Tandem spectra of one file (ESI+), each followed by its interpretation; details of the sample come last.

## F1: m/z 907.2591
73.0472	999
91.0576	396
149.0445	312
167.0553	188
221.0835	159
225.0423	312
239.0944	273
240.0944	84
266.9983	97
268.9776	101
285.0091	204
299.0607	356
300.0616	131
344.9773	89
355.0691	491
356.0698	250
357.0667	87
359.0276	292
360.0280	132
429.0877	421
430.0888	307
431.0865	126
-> Likely siloxane background ion. Estimated probability 0.95. RT = 441 s CE 40.

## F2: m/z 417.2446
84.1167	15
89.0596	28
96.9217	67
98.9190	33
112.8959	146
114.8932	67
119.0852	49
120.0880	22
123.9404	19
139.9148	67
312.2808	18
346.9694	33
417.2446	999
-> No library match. Formula: undetermined. By mass alone: 119.0852 C9H11+, 89.0596 C4H9O2+. Commonly read as 89.0596 (polyethylene glycol unit), though other structures fit. RT = 442 s CE 40.

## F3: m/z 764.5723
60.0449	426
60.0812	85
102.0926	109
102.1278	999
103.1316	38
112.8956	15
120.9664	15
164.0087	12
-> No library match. Formula: undetermined. By mass alone: 102.1278 C6H16N+, 60.0812 C3H10N+, 60.0449 C2H6NO+. RT = 442 s CE 40.

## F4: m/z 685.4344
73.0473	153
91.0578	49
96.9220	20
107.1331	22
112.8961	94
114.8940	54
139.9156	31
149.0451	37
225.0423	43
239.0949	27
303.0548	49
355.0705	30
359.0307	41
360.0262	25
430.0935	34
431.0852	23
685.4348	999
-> Composition C42H63NaO4P+; not identified further. Another ion of the same compound would help confirm this. RT = 443 s CE 40.

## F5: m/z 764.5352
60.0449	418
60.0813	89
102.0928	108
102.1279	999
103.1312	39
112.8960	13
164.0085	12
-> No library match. Formula: undetermined. By mass alone: 102.1279 C6H16N+, 60.0813 C3H10N+, 60.0449 C2H6NO+. The spectrum may be mixed. RT = 443 s CE 40.

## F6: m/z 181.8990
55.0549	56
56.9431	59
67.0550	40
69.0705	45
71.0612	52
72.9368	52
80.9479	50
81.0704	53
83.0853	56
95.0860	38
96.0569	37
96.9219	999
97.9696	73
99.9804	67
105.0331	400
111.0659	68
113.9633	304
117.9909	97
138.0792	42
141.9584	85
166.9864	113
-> Likely inorganic or metal-containing ion. Estimated probability 0.80. RT = 444 s CE 40.

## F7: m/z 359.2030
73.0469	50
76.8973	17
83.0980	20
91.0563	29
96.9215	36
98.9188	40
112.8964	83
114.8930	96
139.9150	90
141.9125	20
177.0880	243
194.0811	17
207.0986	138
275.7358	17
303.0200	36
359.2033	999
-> Ion formula probably C14H27N6O5+. RT = 444 s CE 40.

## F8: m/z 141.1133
55.0548	131	C4H7+ (loss of C2H6N4)
58.0656	999	C3H8N+ (loss of C3H5N3)
58.9539	15
60.0448	275
83.0857	247
85.0765	110	C4H9N2+ (loss of C2H4N2)
98.0707	40	C4H8N3+ (loss of C2H5N)
100.0758	384
100.1120	132
112.0871	117	C5H10N3+ (loss of CH3N)
118.9655	25
141.1130	113	precursor
-> Likely Methenamine, C1N2CN3CN1CN(C2)C3 (C6H12N4, [M+H]+). Likely class: Diazinanes. Estimated probability 0.86. RT = 444 s CE 40.
Structure candidates for C6H12N4 [M+H]+, most likely first: Methenamine, C1N2CN3CN1CN(C2)C3, p=0.86 | something else, p=0.14

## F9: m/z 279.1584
55.0548	465	C4H7+
57.0705	219	C4H9+
67.0547	446	C5H7+
69.0703	651	C5H9+
79.0545	120	C6H7+
81.0702	651	C6H9+ (loss of C10H14O4)
83.0859	442	C6H11+ (loss of C10H12O4)
93.0700	161	C7H9+ (loss of C9H14O4)
95.0857	642	C7H11+ (loss of C9H12O4)
97.1014	243	C7H13+ (loss of C9H10O4)
107.0858	133	C8H11+ (loss of C8H12O4)
109.1013	387	C8H13+ (loss of C8H10O4)
121.1007	144	C9H13+ (loss of C7H10O4)
123.1167	187	C9H15+ (loss of C7H8O4)
135.1166	118	C10H15+ (loss of C6H8O4)
137.1321	127	C10H17+ (loss of C6H6O4)
147.1167	125	C11H15+ (loss of C5H8O4)
149.0231	929	C8H5O3+ (loss of C8H18O)
149.1320	135	C11H17+ (loss of C5H6O4)
163.1486	117	C12H19+ (loss of C4H4O4)
245.2259	597
263.2362	999
-> Likely formula C16H22O4 ([M+H]+, ion C16H23O4+). Estimated probability 0.98. RT = 445 s CE 40.
Structure candidates for C16H22O4 [M+H]+, most likely first: Dibutyl phthalate, CCCCOC(=O)c1ccccc1C(=O)OCCCC, p=0.30 | Diisobutyl phthalate, CC(C)COC(=O)c1ccccc1C(=O)OCC(C)C, p=0.11 | something else, p=0.59

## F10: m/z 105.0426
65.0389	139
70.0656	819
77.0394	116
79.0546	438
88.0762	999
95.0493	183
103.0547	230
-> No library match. Formula: undetermined. RT = 446 s CE 40.

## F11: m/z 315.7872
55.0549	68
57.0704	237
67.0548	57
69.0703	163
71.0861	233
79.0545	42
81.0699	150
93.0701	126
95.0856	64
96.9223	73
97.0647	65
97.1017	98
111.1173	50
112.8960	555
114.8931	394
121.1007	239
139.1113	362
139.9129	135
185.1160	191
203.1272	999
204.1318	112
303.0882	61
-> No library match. Formula: undetermined. By mass alone: 97.1017 C7H13+, 97.0647 C6H9O+, 95.0856 C7H11+, 93.0701 C7H9+, 81.0699 C6H9+, 71.0861 C5H11+, 69.0703 C5H9+, 67.0548 C5H7+, 57.0704 C4H9+. RT = 446 s CE 40.

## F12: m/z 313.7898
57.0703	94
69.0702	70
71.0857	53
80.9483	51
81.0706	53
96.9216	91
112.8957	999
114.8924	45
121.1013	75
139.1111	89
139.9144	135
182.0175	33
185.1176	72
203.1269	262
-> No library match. Formula: undetermined. By mass alone: 71.0857 C5H11+, 69.0702 C5H9+, 57.0703 C4H9+. RT = 446 s CE 40.

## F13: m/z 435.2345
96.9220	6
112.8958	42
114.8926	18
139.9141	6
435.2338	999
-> Composition C19H40KO8+; not identified further. Another ion of the same compound would help confirm this. RT = 447 s CE 40.

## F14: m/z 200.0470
55.0546	26
58.9535	45
69.0701	42	C5H9+ (loss of C4H2ClNO2)
76.9643	108
82.9455	21
88.0754	26
94.9743	34
99.9805	105
111.1181	22
114.8930	122
117.0391	46
117.9903	198
118.0651	109	C8H8N+ (loss of CH3ClO2)
119.0728	115	C8H9N+•
136.0006	82
137.0210	29
141.0068	35
154.0415	999	C8H9ClN+ (loss of CH2O2)
155.0431	61
160.0371	31
178.0467	24
200.0437	72
-> [M+H]+ of C9H10ClNO2; best candidate, uncertain: Fenclonine, NC(Cc1ccc(Cl)cc1)C(=O)O. Estimated probability 0.53. RT = 447 s CE 40.
Structure candidates for C9H10ClNO2 [M+H]+, most likely first: Fenclonine, NC(Cc1ccc(Cl)cc1)C(=O)O, p=0.53 | 2-Chloro-phenylalanine, NC(Cc1ccccc1Cl)C(=O)O, p=0.07 | 3-chloro-phenylalanine, NC(Cc1cccc(Cl)c1)C(=O)O, p=0.05 | something else, p=0.35

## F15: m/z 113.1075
55.0182	8
55.0547	13	C4H7+ (loss of C2H6N2)
56.0500	22	C3H6N+ (loss of C3H7N)
58.0656	20	C3H8N+ (loss of C3H5N)
67.0545	11	C5H7+ (loss of CH6N2)
68.0498	15	C4H6N+ (loss of C2H7N)
69.0450	9	C3H5N2+ (loss of C3H8)
69.0704	78	C5H9+ (loss of CH4N2)
70.0655	22	C4H8N+ (loss of C2H5N)
71.0857	12	C5H11+ (loss of CH2N2)
72.0562	5
72.0811	16	C4H10N+ (loss of C2H3N)
72.9377	9
73.0473	41
79.0546	98
84.0698	9
84.0810	46	C5H10N+ (loss of CH3N)
91.0576	20
96.0808	70	C6H10N+ (loss of NH3)
97.0651	27
113.1073	999	precursor
-> Likely formula C6H12N2 ([M+H]+, ion C6H13N2+). Estimated probability 0.82. The spectrum may be mixed. RT = 448 s CE 40.

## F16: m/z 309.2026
55.0548	286	C4H7+
57.0704	302	C4H9+
67.0546	104	C5H7+
69.0703	446	C5H9+
71.0860	157	C5H11+
81.0702	154	C6H9+
83.0859	335	C6H11+
93.0705	105	C7H9+
95.0856	161	C7H11+
96.0558	154
96.9222	107
97.1013	210	C7H13+
100.0761	94
109.1011	98	C8H13+
121.1018	106	C9H13+ (loss of C7H17NaO4)
135.1167	117	C10H15+ (loss of C6H15NaO4)
177.0881	447	C9H14NaO2+ (loss of C7H16O2)
179.1037	999	C9H16NaO2+ (loss of C7H14O2)
193.1192	677	C10H18NaO2+ (loss of C6H12O2)
275.2721	235
293.2834	291
309.2027	445	precursor
-> Ion formula probably C16H30NaO4+. This spectrum alone may not be enough to confirm it. Estimated probability 0.66. RT = 448 s CE 40.

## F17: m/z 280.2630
55.0548	355	C4H7+
57.0704	123	C4H9+
67.0547	320	C5H7+
69.0703	472	C5H9+
81.0702	481	C6H9+ (loss of C12H25NO)
83.0859	324	C6H11+ (loss of C12H23NO)
93.0701	122	C7H9+ (loss of C11H25NO)
95.0858	471	C7H11+ (loss of C11H23NO)
97.1014	203	C7H13+ (loss of C11H21NO)
107.0856	95	C8H11+ (loss of C10H23NO)
109.1012	294	C8H13+ (loss of C10H21NO)
114.0913	99	C6H12NO+ (loss of C12H22)
121.1011	115	C9H13+ (loss of C9H21NO)
123.1166	147	C9H15+ (loss of C9H19NO)
133.1010	97	C10H13+ (loss of C8H21NO)
135.1166	95	C10H15+ (loss of C8H19NO)
147.1175	90	C11H15+ (loss of C7H19NO)
149.1320	102	C11H17+ (loss of C7H17NO)
245.2258	381	C18H29+ (loss of H2O + NH3)
263.2361	634
264.2405	85
280.2626	999	precursor
-> Composition C18H34NO+; not identified further. Estimated probability 1.00. RT = 448 s CE 40.

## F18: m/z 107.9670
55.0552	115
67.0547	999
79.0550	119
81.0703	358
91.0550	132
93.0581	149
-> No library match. Formula: undetermined. RT = 448 s CE 40.

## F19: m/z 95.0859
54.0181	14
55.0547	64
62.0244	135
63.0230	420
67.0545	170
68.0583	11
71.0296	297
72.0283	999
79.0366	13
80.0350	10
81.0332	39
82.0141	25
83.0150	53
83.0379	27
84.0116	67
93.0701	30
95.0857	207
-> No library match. Formula: undetermined. By mass alone: 67.0545 C5H7+, 55.0547 C4H7+. The spectrum may be mixed. RT = 448 s CE 40.

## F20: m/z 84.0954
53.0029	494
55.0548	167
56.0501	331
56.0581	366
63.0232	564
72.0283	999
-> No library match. Formula: undetermined. By mass alone: 55.0548 C4H7+. The spectrum may be mixed. RT = 448 s CE 40.

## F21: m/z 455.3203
57.0342	39
59.0495	368	C3H7O+
73.0474	64
81.0703	40
87.0436	65	C4H7O2+
89.0600	999	C4H9O2+
96.9220	59
112.8958	90
114.8936	52
117.0912	39
147.1007	412	C7H15O3+
149.1315	42
175.0377	54
193.0476	67
205.1433	136	C10H21O4+
212.8010	164
231.1583	105	C12H23O4+
245.1227	69
303.0503	134
322.2574	100
419.2534	199
420.2536	51
-> Ion formula probably C22H47O9+. Another ion of the same compound would help confirm this. Estimated probability 0.85. RT = 449 s CE 40.

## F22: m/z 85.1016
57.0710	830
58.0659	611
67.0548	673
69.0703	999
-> Ion formula probably C6H13+. The spectrum may be mixed. RT = 449 s CE 40.

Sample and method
Organism: Homo sapiens
Acquired on: Thermo Q Exactive HF-X Orbitrap
Study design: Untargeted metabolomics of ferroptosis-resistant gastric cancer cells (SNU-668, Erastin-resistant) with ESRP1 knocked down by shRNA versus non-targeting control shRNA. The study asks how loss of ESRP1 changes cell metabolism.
This injection: genotype: non-targeting control shRNA; method: positive ion mode; material: gastric cancer cells; strain: SNU-668 Erastin-resistant; chromatography: Reversed phase; ACQUITY UPLC HSS T3 (100 x 2.1 mm, 1.8 µm)
Study: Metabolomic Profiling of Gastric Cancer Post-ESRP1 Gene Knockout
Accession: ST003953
